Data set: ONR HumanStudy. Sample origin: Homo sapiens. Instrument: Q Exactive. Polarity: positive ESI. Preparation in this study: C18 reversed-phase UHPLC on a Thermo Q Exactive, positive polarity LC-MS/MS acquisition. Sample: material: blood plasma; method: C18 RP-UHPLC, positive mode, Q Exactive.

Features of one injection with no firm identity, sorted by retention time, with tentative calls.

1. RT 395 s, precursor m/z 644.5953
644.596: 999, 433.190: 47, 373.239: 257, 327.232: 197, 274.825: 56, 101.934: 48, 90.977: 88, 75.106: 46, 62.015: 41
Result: The ion is C40H79NNaO3+. This ion alone may not settle the call.

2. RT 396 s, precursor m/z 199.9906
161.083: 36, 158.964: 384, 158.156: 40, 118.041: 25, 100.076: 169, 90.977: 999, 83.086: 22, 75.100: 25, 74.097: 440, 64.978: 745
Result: Reads as inorganic or metal-containing ion.

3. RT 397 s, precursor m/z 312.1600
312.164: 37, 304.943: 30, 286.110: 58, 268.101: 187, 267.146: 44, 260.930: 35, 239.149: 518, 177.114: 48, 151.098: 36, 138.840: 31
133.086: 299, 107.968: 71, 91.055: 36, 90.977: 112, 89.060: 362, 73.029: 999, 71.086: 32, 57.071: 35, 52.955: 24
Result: By mass alone: 133.086 C6H13O3+, 89.060 C4H9O2+, 73.029 C3H5O2+. Often a marker: 133.086 (polyethylene glycol unit), 89.060 (polyethylene glycol unit); isomers are possible. No confident formula. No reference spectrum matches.
